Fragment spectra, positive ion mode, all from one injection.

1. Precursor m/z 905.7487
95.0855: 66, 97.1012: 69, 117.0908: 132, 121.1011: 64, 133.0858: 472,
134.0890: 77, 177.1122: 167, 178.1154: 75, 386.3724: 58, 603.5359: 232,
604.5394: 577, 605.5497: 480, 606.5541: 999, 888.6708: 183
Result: Tentative composition C55H101O9+. This ion alone may not settle the call. Observed at 13.5 min. CE 35.
Assigned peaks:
  95.0855 C7H11+
  97.1012 C7H13+
  117.0908 C6H13O2+
  603.5359 C39H71O4+
  604.5394 C39H72O4+•
  605.5497 C39H73O4+

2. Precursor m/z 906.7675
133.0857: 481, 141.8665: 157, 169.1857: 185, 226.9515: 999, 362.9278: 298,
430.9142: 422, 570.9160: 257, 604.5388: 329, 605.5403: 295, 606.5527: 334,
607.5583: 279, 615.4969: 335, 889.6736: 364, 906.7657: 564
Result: No confident match or formula. Observed at 13.6 min. CE 35.

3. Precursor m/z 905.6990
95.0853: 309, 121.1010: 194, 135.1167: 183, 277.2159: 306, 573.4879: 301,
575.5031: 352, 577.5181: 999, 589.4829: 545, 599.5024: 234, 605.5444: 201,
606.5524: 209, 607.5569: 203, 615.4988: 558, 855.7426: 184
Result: By mass alone: 135.1167 C10H15+, 95.0853 C7H11+. Observed at 13.7 min. CE 35.

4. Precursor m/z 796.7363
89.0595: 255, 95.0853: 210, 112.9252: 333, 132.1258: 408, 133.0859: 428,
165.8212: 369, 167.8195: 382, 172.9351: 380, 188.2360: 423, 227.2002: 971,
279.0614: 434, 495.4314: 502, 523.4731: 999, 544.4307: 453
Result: Tentative composition C49H98NO6+. Observed at 13.7 min. CE 35.

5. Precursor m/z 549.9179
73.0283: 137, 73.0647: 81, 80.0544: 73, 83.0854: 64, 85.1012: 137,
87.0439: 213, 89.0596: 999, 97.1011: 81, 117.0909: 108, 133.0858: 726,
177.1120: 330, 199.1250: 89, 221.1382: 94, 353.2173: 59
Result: By mass alone: 117.0909 C6H13O2+, 97.1011 C7H13+, 89.0596 C4H9O2+, 87.0439 C4H7O2+, 85.1012 C6H13+, 83.0854 C6H11+, 73.0283 C3H5O2+. Commonly read as 89.0596 (polyethylene glycol unit), though other structures fit. The spectrum may be mixed. Observed at 13.8 min. CE 35.

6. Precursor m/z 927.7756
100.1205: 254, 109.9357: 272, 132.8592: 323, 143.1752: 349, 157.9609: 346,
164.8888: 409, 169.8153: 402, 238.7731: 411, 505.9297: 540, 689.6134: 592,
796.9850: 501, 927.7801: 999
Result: The ion is C57H108KO6+. This ion alone may not settle the call. Observed at 13.8 min. CE 35.

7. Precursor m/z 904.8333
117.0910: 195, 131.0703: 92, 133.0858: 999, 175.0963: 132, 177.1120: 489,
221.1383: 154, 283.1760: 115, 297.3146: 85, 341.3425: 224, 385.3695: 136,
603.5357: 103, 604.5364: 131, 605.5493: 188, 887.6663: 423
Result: Tentative composition C57H110NO6+. The spectrum may be mixed. Observed at 14.1 min. CE 35.
Assigned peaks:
  117.0910 C6H13O2+
  131.0703 C6H11O3+
  175.0963 C8H15O4+
  283.1760 C15H25NO4+•
  297.3146 C20H41O+
  341.3425 C22H45O2+
  385.3695 C27H47N+•
  603.5357 C39H71O4+
  605.5493 C39H73O4+

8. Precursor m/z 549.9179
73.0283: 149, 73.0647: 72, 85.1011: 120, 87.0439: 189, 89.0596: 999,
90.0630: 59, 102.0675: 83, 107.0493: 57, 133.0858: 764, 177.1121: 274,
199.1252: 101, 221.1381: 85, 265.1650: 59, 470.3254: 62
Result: By mass alone: 107.0493 C7H7O+, 89.0596 C4H9O2+, 87.0439 C4H7O2+, 85.1011 C6H13+, 73.0283 C3H5O2+. Commonly read as 89.0596 (polyethylene glycol unit), though other structures fit. The spectrum may be mixed. Observed at 14.3 min. CE 35.

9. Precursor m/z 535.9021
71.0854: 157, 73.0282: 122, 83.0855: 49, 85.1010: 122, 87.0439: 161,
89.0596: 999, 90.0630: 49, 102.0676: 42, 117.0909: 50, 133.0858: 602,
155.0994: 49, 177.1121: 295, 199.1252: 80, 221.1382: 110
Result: By mass alone: 89.0596 C4H9O2+, 87.0439 C4H7O2+, 85.1010 C6H13+, 73.0282 C3H5O2+, 71.0854 C5H11+. Commonly read as 89.0596 (polyethylene glycol unit), though other structures fit. The spectrum may be mixed. Observed at 14.3 min. CE 35.

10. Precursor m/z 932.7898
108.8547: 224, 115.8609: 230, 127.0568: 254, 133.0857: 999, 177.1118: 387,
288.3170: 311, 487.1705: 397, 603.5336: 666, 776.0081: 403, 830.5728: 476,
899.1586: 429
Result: The ion is C57H106NO8+. A better scan would help confirm this. Observed at 15.0 min. CE 35.

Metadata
Sample origin: Homo sapiens
Acquired on: Obitrap ID-X Tribrid
Run details: decomposition stage: Fresh; time: 2-10 days (fresh, pre-placement); method: reversed-phase C18, positive ESI, lipidomics; clinical group: deceased body donor; material: tibial bone
Study: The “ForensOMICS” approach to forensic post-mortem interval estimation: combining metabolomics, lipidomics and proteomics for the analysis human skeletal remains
